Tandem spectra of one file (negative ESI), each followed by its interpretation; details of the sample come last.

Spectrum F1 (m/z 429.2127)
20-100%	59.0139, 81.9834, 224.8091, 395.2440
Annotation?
Best ion formula, uncertain: C21H33O9-. This scan alone may not settle the call. Some main peaks are unassigned, so the spectrum may be mixed. The spectrum may be mixed. RT 1642 s. Collision energy 30.

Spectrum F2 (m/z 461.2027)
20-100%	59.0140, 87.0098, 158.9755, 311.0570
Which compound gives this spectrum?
Best ion formula, uncertain: C21H33O11-. Estimated probability 0.89. The spectrum may be mixed. RT 1642 s. Collision energy 30.
Peak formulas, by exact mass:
- m/z 87.0098 C3H3O3-
- m/z 59.0140 C2H3O2-

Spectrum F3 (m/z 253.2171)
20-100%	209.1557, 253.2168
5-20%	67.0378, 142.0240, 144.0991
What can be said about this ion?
Ion C16H29O2-, likely [M-H]- of C16H30O2; structure open. Estimated probability 0.76. The spectrum may be mixed. RT 1643 s. Collision energy 30.
Peak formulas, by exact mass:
- m/z 253.2168 C16H29O2- precursor
- m/z 209.1557 C13H21O2- (C3H8 lost)

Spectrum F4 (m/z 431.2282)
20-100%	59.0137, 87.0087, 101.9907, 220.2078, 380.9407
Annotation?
Best ion formula, uncertain: C21H35O9-. Estimated probability 0.71. The spectrum may be mixed. RT 1643 s. Collision energy 30.
Peak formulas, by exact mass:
- m/z 87.0087 C3H3O3-
- m/z 59.0137 C2H3O2-

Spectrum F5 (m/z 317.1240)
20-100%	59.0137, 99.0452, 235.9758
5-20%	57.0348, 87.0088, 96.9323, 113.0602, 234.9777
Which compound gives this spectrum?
Best ion formula, uncertain: C14H21O8-. This ion alone may not settle the call. Estimated probability 0.73. The spectrum may be mixed. RT 1643 s. Collision energy 30.
Peak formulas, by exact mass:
- m/z 113.0602 C6H9O2-
- m/z 99.0452 C5H7O2-
- m/z 87.0088 C3H3O3-
- m/z 59.0137 C2H3O2-
- m/z 57.0348 C3H5O-

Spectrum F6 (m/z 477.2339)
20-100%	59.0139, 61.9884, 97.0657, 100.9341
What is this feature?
Best ion formula, uncertain: C22H37O11-. This scan alone may not settle the call. Estimated probability 0.76. The spectrum may be mixed. RT 1643 s. Collision energy 30.
Peak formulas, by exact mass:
- m/z 97.0657 C6H9O-
- m/z 59.0139 C2H3O2-

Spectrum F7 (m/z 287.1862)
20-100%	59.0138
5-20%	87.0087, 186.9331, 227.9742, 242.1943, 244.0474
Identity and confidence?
No formula scored well. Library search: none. The spectrum may be mixed. RT 1643 s. Collision energy 30.

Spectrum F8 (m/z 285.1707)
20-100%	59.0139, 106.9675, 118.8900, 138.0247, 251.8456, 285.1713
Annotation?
Best ion formula, uncertain: C15H25O5-. This scan alone may not settle the call. The spectrum may be mixed. RT 1643 s. Collision energy 30.

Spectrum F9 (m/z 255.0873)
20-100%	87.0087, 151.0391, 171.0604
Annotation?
Best ion formula, uncertain: C12H15O6-. Estimated probability 0.64. The spectrum may be mixed. RT 1643 s. Collision energy 30.
Structure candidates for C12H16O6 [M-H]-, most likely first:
- 1,2-bis(prop-2-ynyl)cyclohexane-1,2,3,4,5,6-hexol, C#CCC1(O)C(O)C(O)C(O)C(O)C1(O)CC#C 12%
- none of these 88%
Peak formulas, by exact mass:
- m/z 151.0391 C8H7O3-
- m/z 87.0087 C3H3O3-

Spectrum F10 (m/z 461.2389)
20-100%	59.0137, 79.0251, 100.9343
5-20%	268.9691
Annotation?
Best ion formula, uncertain: C22H37O10-. This scan alone may not settle the call. Estimated probability 0.88. The spectrum may be mixed. RT 1643 s. Collision energy 30.
Peak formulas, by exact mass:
- m/z 59.0137 C2H3O2-

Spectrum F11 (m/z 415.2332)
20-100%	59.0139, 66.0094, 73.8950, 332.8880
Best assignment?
Best ion formula, uncertain: C21H35O8-. Estimated probability 0.85. The spectrum may be mixed. RT 1644 s. Collision energy 30.
Peak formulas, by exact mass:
- m/z 59.0139 C2H3O2-

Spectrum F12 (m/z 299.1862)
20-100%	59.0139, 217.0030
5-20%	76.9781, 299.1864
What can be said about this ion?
Best ion formula, uncertain: C16H27O5-. This ion alone may not settle the call. Some main peaks are unassigned, so the spectrum may be mixed. The spectrum may be mixed. RT 1644 s. Collision energy 30.

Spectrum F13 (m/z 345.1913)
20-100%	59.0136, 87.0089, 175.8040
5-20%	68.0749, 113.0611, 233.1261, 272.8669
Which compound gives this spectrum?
Ion formula C17H29O7-; adduct and structure open. This scan alone may not settle the call. Estimated probability 0.96. The spectrum may be mixed. RT 1644 s. Collision energy 30.
Peak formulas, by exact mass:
- m/z 113.0611 C6H9O2-
- m/z 87.0089 C3H3O3-
- m/z 59.0136 C2H3O2-

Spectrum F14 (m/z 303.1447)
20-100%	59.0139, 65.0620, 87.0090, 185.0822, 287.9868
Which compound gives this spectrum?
Best ion formula, uncertain: C14H23O7-. Estimated probability 0.79. The spectrum may be mixed. RT 1644 s. Collision energy 30.
Peak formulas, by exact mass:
- m/z 185.0822 C9H13O4-
- m/z 87.0090 C3H3O3-
- m/z 59.0139 C2H3O2-

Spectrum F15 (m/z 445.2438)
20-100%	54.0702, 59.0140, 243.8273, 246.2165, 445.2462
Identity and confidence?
Best ion formula, uncertain: C22H37O9-. This scan alone may not settle the call. Estimated probability 0.74. The spectrum may be mixed. RT 1644 s. Collision energy 30.
Peak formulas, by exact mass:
- m/z 445.2462 C22H37O9- precursor
- m/z 59.0140 C2H3O2-

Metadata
Instrument: Thermo Orbitrap ID-X Tribrid
Run type: pooled QC
Method: negative mode lipidomics, C18
Sample: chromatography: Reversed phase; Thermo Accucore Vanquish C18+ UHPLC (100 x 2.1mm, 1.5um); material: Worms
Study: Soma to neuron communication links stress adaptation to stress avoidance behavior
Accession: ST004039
